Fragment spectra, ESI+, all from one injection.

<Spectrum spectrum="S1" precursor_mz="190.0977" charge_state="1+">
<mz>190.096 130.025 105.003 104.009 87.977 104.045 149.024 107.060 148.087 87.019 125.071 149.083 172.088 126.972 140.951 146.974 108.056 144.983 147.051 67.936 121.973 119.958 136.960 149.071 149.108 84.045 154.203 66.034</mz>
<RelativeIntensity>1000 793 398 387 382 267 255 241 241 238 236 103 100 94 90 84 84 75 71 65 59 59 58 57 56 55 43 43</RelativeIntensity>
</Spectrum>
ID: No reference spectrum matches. No confident formula. Precursor loses H2O to 172.088, C2H2O to 148.087. Fragments with one fitting formula: 172.088 C10H10N3+, 149.083 C7H9N4+, 149.071 C8H9N2O+, 148.087 C8H10N3+, 108.056 C5H6N3+, 107.060 C6H7N2+, 84.045 C4H6NO+, 66.034 C4H4N+. RT 441 s.

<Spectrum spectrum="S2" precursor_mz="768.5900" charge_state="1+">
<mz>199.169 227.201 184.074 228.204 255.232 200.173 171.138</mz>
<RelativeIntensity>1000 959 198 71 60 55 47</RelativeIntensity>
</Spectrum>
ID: Ion formula probably C44H83NO7P+. Likely class: Glycerophospholipids. A better scan would help confirm this. Confidence 0.83. RT 444 s.
Peaks: 171.138 C10H19O2+; 184.074 C5H15NO4P+; 199.169 C12H23O2+; 227.201 C14H27O2+; 255.232 C16H31O2+

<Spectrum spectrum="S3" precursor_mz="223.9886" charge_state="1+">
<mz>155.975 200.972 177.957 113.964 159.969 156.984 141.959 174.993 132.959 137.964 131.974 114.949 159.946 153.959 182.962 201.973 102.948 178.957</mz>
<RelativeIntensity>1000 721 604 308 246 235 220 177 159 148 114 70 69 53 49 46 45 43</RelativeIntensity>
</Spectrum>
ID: Reads as inorganic or metal-containing ion. Confidence 0.80. RT 445 s.

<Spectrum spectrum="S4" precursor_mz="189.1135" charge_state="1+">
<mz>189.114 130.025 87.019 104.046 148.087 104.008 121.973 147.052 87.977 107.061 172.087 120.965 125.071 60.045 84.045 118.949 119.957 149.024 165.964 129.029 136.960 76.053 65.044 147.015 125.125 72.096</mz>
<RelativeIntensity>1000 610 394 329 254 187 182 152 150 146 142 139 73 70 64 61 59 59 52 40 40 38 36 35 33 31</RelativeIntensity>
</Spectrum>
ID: Ion formula probably C10H13N4+. Much of the strong signal is not assigned to this ion. RT 449 s.

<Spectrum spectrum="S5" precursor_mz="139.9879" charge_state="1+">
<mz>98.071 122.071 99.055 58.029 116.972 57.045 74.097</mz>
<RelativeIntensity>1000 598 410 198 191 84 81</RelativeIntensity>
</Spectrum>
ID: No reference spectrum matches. No confident formula. RT 451 s.

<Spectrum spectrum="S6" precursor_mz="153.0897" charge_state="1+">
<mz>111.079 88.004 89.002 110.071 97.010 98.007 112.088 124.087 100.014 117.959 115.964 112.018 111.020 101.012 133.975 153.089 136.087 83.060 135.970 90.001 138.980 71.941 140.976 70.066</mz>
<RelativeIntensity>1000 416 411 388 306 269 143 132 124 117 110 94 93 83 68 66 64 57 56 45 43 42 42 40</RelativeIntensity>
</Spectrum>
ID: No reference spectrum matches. No confident formula. Precursor loses C2H2O to 111.079. Fragments with one fitting formula: 136.087 C7H10N3+, 124.087 C6H10N3+, 110.071 C5H8N3+, 83.060 C4H7N2+. RT 452 s.

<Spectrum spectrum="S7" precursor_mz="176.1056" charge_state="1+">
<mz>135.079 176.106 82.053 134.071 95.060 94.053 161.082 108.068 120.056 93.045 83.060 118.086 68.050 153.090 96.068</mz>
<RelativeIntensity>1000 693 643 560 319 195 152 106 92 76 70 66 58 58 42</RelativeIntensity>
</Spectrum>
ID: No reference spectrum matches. No confident formula. Fragments with one fitting formula: 161.082 C8H9N4+, 134.071 C7H8N3+, 120.056 C6H6N3+, 68.050 C4H6N+. RT 452 s.

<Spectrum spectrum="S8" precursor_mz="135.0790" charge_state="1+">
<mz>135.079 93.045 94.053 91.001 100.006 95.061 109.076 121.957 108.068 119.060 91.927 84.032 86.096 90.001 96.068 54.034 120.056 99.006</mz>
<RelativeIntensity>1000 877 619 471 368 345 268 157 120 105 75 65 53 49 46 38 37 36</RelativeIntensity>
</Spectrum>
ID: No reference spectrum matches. No confident formula. Precursor loses HCN to 108.068. Fragments with one fitting formula: 119.060 C7H7N2+, 95.061 C5H7N2+, 93.045 C5H5N2+, 86.096 C5H12N+. RT 453 s.

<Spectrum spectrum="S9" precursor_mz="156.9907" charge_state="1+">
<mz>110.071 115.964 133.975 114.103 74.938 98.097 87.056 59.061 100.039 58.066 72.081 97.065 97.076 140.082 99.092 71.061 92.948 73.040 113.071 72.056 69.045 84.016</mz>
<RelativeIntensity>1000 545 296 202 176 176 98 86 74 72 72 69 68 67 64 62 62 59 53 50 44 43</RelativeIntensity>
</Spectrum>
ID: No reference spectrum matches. No confident formula. RT 458 s.

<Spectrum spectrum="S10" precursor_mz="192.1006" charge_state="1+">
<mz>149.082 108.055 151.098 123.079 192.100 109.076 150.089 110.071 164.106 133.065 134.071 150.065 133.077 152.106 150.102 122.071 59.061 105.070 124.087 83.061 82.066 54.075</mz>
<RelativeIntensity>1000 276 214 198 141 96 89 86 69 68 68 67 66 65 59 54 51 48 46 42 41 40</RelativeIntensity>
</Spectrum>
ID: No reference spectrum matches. No confident formula. Fragments with one fitting formula: 151.098 C7H11N4+, 149.082 C7H9N4+, 133.077 C8H9N2+, 122.071 C6H8N3+, 59.061 C2H7N2+. RT 459 s.

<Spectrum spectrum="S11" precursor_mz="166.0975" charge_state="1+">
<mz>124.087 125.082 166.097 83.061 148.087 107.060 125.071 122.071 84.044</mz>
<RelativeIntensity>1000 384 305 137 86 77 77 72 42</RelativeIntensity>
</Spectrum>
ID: Ion C8H12N3O+, likely [M+H]+ of C8H11N3O; structure open. Confidence 0.89. RT 461 s.
Peaks: 83.061 C4H7N2+; 84.044 C4H6NO+; 107.060 C6H7N2+; 122.071 C6H8N3+; 124.087 C6H10N3+; 125.071 C6H9N2O+; 148.087 C8H10N3+; 166.097 C8H12N3O+ precursor
Structure candidates for C8H11N3O [M+H]+, most likely first: N-(2,5-dimethylpyrimidin-4-yl)acetamide, CC(=O)Nc1nc(C)ncc1C (in silico), p=0.09; CC(=O)Nc1cnc(C)nc1C (in silico), p=0.04; CC(=O)Nc1nc(C)cnc1C (in silico), p=0.04; not listed, p=0.83

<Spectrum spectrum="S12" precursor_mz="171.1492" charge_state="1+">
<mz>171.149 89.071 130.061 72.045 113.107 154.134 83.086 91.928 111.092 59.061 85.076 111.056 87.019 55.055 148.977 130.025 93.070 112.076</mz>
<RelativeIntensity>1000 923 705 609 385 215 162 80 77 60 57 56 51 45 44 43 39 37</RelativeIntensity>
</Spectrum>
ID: Tentatively 3-Cyclohexyl-1,1-dimethylurea, CN(C)C(=O)NC1CCCCC1 (C9H18N2O, [M+H]+). Confidence 0.65. RT 462 s.
Peaks: 55.055 C4H7+; 59.061 C2H7N2+; 72.045 C3H6NO+; 83.086 C6H11+; 85.076 C4H9N2+; 89.071 C3H9N2O+; 93.070 C7H9+; 111.092 C6H11N2+; 112.076 C6H10NO+; 113.107 C6H13N2+; 171.149 C9H19N2O+ precursor
Structure candidates for C9H18N2O [M+H]+, most likely first: 3-Cyclohexyl-1,1-dimethylurea, CN(C)C(=O)NC1CCCCC1, p=0.65; not listed, p=0.35

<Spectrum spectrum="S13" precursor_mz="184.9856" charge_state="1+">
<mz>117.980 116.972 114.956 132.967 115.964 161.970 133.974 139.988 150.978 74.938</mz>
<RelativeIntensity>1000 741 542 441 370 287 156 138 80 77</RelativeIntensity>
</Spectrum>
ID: Reads as inorganic or metal-containing ion. Confidence 0.80. RT 463 s.

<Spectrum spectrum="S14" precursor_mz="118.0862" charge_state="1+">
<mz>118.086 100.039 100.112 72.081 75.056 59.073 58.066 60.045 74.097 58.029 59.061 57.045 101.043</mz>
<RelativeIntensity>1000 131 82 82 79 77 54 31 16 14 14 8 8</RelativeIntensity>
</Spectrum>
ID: Composition C5H12NO2+; not identified further. RT 464 s.

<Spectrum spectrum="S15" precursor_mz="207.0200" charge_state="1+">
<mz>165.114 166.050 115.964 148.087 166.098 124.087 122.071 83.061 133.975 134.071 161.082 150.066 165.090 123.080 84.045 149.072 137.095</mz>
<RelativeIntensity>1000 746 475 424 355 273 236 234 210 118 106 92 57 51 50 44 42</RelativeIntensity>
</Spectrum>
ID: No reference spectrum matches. No confident formula. RT 467 s.

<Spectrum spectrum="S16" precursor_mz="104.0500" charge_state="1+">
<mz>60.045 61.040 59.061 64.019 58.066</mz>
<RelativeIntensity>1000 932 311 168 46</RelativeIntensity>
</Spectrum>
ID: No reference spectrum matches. No confident formula. Fragments with one fitting formula: 64.019 C4H2N+. RT 470 s.

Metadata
Organism listed for the study: Homo sapiens
Mass spectrometer: Q Exactive
Study design: Evaluation dataset for a computational Kendrick mass filter that removes oligomer (polymer) ions from mass spectra. Runs include plasma reference material, plasma spiked with polyethylene glycol or swab extract, and the polymer and swab extract alone.
Preparation in this study: DDA LC-MS/MS on Q Exactive; plasma (NIST SRM 1950) alone or spiked with PEG or swab extract.
Sample: method: DDA, Q Exactive
Title: KendrickMassFilter EvaluationDataset PUBLIC
